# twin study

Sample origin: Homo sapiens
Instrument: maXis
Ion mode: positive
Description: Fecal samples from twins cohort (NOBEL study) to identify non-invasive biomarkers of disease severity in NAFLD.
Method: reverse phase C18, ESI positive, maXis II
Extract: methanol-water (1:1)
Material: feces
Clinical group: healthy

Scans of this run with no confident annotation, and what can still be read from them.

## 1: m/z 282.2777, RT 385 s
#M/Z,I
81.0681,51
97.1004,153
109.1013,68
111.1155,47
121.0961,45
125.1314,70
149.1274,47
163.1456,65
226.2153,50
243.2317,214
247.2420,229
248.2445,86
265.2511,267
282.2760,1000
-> C18H36NO+; most likely C18H35NO as [M+H]+. No structure assigned.

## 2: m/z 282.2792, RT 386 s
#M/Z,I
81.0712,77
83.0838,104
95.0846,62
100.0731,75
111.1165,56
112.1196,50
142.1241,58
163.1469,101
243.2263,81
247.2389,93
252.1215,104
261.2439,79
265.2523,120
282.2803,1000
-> Neutral losses: NH3 to 265.2523. Small ions: 111.1165 C8H15+, 95.0846 C7H11+.

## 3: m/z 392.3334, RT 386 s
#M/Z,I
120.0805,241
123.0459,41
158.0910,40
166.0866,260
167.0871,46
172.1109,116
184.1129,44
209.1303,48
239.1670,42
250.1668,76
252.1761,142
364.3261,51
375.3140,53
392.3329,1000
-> Small ions: 172.1109 C12H14N+, 158.0910 C6H12N3O2+, 120.0805 C8H10N+. Possible markers: 120.0805 (phenylalanine immonium).

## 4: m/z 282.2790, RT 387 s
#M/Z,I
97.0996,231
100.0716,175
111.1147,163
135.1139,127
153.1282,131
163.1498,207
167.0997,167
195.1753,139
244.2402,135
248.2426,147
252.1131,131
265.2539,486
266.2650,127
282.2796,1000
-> Small ions: 97.0996 C7H13+.

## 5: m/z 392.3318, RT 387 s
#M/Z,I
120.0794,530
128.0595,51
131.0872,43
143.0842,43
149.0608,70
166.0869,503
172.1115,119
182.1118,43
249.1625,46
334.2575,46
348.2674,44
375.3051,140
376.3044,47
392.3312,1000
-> Neutral losses: NH3 to 375.3051. Small ions: 172.1115 C12H14N+, 143.0842 C11H11+, 120.0794 C8H10N+. Possible markers: 120.0794 (phenylalanine immonium).

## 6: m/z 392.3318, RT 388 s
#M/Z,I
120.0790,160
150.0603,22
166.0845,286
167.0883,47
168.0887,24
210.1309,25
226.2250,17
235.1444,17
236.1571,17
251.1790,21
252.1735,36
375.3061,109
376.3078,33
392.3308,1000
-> No confident match or formula.

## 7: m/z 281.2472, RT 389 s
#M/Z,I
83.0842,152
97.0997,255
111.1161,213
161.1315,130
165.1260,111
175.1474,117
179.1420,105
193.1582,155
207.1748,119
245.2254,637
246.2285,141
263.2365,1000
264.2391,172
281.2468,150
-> C18H33O2+; most likely C18H32O2 as [M+H]+. No structure assigned. Class: Fatty Acyls. Confidence 0.83.
Peak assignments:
- 281.2468 = precursor
- 263.2365 = C18H31O+
- 245.2254 = C18H29+
- 193.1582 = C13H21O+
- 179.1420 = C12H19O+
- 165.1260 = C11H17O+
- 111.1161 = C8H15+
- 97.0997 = C7H13+
- 83.0842 = C6H11+

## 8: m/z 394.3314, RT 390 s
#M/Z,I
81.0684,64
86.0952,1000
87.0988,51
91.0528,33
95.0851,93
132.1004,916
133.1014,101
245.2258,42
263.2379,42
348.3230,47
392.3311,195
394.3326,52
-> Tentatively the lipid FA 18:2 amide of leucine (C24H43NO3, [M+H]+). Confidence 0.64.
Peak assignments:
- 348.3230 = C23H42NO+
- 245.2258 = C18H29+
- 132.1004 = C6H14NO2+
- 95.0851 = C7H11+
- 86.0952 = C5H12N+
- 81.0684 = C6H9+

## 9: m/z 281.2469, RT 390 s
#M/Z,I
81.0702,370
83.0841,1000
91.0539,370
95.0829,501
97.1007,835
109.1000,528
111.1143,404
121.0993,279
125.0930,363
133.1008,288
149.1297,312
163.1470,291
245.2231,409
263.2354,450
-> Ion formula C18H33O2+; adduct and structure open. A better scan would help confirm this.

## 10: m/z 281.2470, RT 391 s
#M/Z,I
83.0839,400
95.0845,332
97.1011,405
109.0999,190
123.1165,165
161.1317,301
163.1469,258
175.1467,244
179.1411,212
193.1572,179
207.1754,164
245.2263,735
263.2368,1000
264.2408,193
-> C18H33O2+; most likely C18H32O2 as [M+H]+. No structure assigned. Class: Fatty Acyls. Confidence 0.83.
Peak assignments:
- 263.2368 = C18H31O+
- 245.2263 = C18H29+
- 193.1572 = C13H21O+
- 179.1411 = C12H19O+
- 163.1469 = C12H19+
- 123.1165 = C9H15+
- 109.0999 = C8H13+
- 97.1011 = C7H13+
- 95.0845 = C7H11+

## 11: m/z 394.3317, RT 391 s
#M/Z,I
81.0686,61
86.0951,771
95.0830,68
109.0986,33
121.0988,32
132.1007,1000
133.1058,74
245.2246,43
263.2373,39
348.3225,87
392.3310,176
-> Tentatively the lipid FA 18:2 amide of leucine (C24H43NO3, [M+H]+). Confidence 0.64.
Peak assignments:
- 348.3225 = C23H42NO+
- 245.2246 = C18H29+
- 132.1007 = C6H14NO2+
- 86.0951 = C5H12N+
- 81.0686 = C6H9+

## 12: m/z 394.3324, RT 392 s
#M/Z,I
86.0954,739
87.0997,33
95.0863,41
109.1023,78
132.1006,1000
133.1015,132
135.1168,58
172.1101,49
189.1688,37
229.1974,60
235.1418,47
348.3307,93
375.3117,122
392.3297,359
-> Tentatively the lipid FA 18:2 amide of leucine (C24H43NO3, [M+H]+). A better scan would help confirm this. Confidence 0.69.
Peak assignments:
- 375.3117 = C24H41NO2+•
- 172.1101 = C12H14N+
- 135.1168 = C10H15+
- 132.1006 = C6H14NO2+
- 86.0954 = C5H12N+

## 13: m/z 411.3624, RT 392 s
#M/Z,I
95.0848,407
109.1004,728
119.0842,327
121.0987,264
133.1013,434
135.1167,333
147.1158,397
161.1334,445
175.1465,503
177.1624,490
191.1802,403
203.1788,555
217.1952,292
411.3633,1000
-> Formula candidates: C29H47O+, score 0.72. Under C29H47O+: main product ions: 203.1788 C15H23+, 177.1624 C13H21+, 175.1465 C13H19+, 147.1158 C11H15+, 135.1167 C10H15+, 133.1013 C10H13+, 119.0842 C9H11+, 109.1004 C8H13+, 95.0848 C7H11+.

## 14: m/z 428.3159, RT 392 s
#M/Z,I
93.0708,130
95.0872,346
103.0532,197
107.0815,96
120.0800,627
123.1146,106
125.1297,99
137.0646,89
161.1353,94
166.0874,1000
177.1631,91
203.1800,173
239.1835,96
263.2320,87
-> Ion formula C27H42NO3+; adduct and structure open.

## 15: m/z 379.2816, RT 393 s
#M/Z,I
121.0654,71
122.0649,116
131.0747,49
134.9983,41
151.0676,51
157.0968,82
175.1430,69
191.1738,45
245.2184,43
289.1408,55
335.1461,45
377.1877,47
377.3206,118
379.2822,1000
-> Best ion formula, uncertain: C23H39O4+. A better scan would help confirm this.

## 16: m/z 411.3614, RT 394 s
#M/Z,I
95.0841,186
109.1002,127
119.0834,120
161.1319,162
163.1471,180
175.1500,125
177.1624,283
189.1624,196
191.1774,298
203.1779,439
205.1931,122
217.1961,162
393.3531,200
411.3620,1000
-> C29H47O+; most likely C29H46O as [M+H]+. No structure assigned. Confidence 0.85.
Peak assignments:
- 411.3620 = precursor
- 205.1931 = C15H25+
- 203.1779 = C15H23+
- 191.1774 = C14H23+
- 189.1624 = C14H21+
- 177.1624 = C13H21+
- 163.1471 = C12H19+
- 161.1319 = C12H17+
- 109.1002 = C8H13+
- 95.0841 = C7H11+
Chance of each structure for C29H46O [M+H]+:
- CC1(C)CCC2CCC3(C)C(=CCC4C5(C)CCC(=O)C(C)(C)C5CCC43C)C2C1, p=0.29
- CC1CCC2(C)CCC3(C)C(=CCC4C5(C)CCC(=O)C(C)C5CCC43C)C2C1C, p=0.03
- something else, p=0.68

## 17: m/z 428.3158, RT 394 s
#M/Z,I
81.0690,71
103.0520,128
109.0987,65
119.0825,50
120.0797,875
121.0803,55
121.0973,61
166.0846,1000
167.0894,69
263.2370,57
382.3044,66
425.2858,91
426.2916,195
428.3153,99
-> Tentatively the lipid FA 18:2 amide of phenylalanine (C27H41NO3, [M+H]+). A better scan would help confirm this. Confidence 0.54.
Peak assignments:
- 428.3153 = precursor
- 263.2370 = C18H31O+
- 166.0846 = C9H12NO2+
- 120.0797 = C8H10N+
- 81.0690 = C6H9+

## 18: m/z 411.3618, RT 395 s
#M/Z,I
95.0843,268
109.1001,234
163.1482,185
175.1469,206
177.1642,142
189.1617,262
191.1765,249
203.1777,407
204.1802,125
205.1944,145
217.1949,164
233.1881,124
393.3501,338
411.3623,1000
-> C29H47O+; most likely C29H46O as [M+H]+. No structure assigned. Class: Prenol lipids. Confidence 0.84.
Peak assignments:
- 411.3623 = precursor
- 393.3501 = C29H45+
- 233.1881 = C16H25O+
- 217.1949 = C16H25+
- 205.1944 = C15H25+
- 203.1777 = C15H23+
- 189.1617 = C14H21+
- 175.1469 = C13H19+
- 109.1001 = C8H13+
- 95.0843 = C7H11+
Chance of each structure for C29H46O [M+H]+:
- CC1(C)CCC2CCC3(C)C(=CCC4C5(C)CCC(=O)C(C)(C)C5CCC43C)C2C1, p=0.29
- CC1CCC2(C)CCC3(C)C(=CCC4C5(C)CCC(=O)C(C)C5CCC43C)C2C1C, p=0.03
- something else, p=0.68

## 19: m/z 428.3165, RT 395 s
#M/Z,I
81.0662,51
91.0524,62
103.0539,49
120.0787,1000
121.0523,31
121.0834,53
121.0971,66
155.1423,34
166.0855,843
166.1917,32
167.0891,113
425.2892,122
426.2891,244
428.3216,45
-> Ion formula C27H42NO3+; adduct and structure open. A better scan would help confirm this.

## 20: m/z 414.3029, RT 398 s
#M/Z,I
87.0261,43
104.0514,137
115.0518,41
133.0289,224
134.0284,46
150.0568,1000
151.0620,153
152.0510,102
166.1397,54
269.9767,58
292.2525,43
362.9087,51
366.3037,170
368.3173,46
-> Tentatively the lipid FA 18:1 amide of methionine (C23H43NO3S, [M+H]+). A better scan would help confirm this. Confidence 0.69.
Peak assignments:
- 152.0510 = C8H10NS+
- 150.0568 = C5H12NO2S+
- 104.0514 = C4H10NS+
- 87.0261 = C4H7S+

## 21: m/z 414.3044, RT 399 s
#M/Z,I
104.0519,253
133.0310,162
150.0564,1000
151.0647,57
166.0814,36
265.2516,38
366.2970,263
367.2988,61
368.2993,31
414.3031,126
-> Tentatively the lipid FA 18:1 amide of methionine (C23H43NO3S, [M+H]+). Confidence 0.57.
Peak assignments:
- 414.3031 = precursor
- 366.2970 = C22H40NO3+
- 150.0564 = C5H12NO2S+
- 133.0310 = C5H9O2S+
- 104.0519 = C4H10NS+

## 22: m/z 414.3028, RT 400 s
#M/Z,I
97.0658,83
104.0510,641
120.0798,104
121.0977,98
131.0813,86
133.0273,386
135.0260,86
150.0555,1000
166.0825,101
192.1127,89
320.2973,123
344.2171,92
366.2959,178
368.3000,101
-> Ion formula C23H44NO3S+; adduct and structure open.

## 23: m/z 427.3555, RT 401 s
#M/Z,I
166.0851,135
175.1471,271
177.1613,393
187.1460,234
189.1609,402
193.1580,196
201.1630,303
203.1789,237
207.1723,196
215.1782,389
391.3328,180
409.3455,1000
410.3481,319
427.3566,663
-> C29H47O2+; most likely C29H46O2 as [M+H]+. No structure assigned. Confidence 0.78.
Peak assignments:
- 427.3566 = precursor
- 409.3455 = C29H45O+
- 391.3328 = C29H43+
- 215.1782 = C16H23+
- 207.1723 = C14H23O+
- 203.1789 = C15H23+
- 201.1630 = C15H21+
- 193.1580 = C13H21O+
- 187.1460 = C14H19+
- 175.1471 = C13H19+

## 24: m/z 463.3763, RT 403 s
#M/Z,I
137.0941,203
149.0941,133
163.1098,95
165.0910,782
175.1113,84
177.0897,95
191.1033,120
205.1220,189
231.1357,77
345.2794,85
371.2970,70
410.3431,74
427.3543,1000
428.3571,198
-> Tentatively Cc1c(C)c2c(c(C)c1O)CCC(C)(CCCC(C)CCCC(C)(O)CCCC(C)(C)O)O2 or a related isomer (C29H50O4, [M+H]+). Class: Prenol lipids. Confidence 0.51.
Peak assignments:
- 427.3543 = C29H47O2+
- 231.1357 = C15H19O2+
- 205.1220 = C13H17O2+
- 177.0897 = C11H13O2+
- 175.1113 = C12H15O+
- 165.0910 = C10H13O2+
- 163.1098 = C11H15O+
Chance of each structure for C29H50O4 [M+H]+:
- Cc1c(C)c2c(c(C)c1O)CCC(C)(CCCC(C)CCCC(C)(O)CCCC(C)(C)O)O2, p=0.37
- CC1=C(C)C(=O)C(CCC(C)(O)CCCC(C)CCCC(C)CCCC(C)(C)O)=C(C)C1=O, p=0.10
- Cc1c(C)c2c(c(C)c1O)CCC(C)(CCCC(C)CC(O)CC(C)CCCC(C)(C)O)O2, p=0.09
- Cc1c(C)c2c(c(C)c1O)CC(O)C(C)(CCCC(C)CCCC(C)CCCC(C)CO)O2 (in silico), p=0.04
- something else, p=0.40

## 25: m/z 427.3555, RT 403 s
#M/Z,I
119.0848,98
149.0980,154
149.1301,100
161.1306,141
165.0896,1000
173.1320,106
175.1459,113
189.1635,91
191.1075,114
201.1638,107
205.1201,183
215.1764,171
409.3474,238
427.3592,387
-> C29H47O2+; most likely C29H46O2 as [M+H]+. No structure assigned. Confidence 0.71.
Peak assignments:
- 427.3592 = precursor
- 205.1201 = C13H17O2+
- 201.1638 = C15H21+
- 189.1635 = C14H21+
- 175.1459 = C13H19+
- 173.1320 = C13H17+
- 165.0896 = C10H13O2+
- 161.1306 = C12H17+
- 119.0848 = C9H11+
Chance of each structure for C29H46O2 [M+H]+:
- CC(C)=CCCC(C)=CCCC(C)CCCC1(C)CCc2c(C)c(O)c(C)c(C)c2O1, p=0.22
- something else, p=0.78

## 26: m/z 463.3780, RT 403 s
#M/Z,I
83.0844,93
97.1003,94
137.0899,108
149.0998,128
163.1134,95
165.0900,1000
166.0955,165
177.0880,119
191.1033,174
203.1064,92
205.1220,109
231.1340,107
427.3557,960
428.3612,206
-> Tentatively Cc1c(C)c2c(c(C)c1O)CCC(C)(CCCC(C)CCCC(C)(O)CCCC(C)(C)O)O2 or a related isomer (C29H50O4, [M+H]+). Class: Prenol lipids. Confidence 0.51.
Peak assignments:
- 427.3557 = C29H47O2+
- 205.1220 = C13H17O2+
- 203.1064 = C13H15O2+
- 165.0900 = C10H13O2+
- 97.1003 = C7H13+
- 83.0844 = C6H11+
Chance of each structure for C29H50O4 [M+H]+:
- Cc1c(C)c2c(c(C)c1O)CCC(C)(CCCC(C)CCCC(C)(O)CCCC(C)(C)O)O2, p=0.37
- CC1=C(C)C(=O)C(CCC(C)(O)CCCC(C)CCCC(C)CCCC(C)(C)O)=C(C)C1=O, p=0.10
- Cc1c(C)c2c(c(C)c1O)CCC(C)(CCCC(C)CC(O)CC(C)CCCC(C)(C)O)O2, p=0.09
- Cc1c(C)c2c(c(C)c1O)CC(O)C(C)(CCCC(C)CCCC(C)CCCC(C)CO)O2 (in silico), p=0.04
- something else, p=0.40

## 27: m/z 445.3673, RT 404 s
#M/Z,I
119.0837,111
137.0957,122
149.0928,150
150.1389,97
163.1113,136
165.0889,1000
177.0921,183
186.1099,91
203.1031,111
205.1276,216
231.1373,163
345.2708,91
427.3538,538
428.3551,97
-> Best ion formula, uncertain: C29H49O3+. Some main peaks are unassigned, so the spectrum may be mixed.

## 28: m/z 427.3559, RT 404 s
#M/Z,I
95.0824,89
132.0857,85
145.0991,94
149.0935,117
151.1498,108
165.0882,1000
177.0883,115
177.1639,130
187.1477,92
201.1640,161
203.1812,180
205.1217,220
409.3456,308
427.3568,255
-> Ion formula C29H47O2+; adduct and structure open. Some main peaks are unassigned, so the spectrum may be mixed.

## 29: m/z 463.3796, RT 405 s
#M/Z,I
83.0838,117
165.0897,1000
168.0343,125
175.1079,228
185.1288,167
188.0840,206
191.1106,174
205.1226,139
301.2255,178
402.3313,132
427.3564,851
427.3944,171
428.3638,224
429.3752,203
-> Best ion formula, uncertain: C29H51O4+. A better scan would help confirm this.
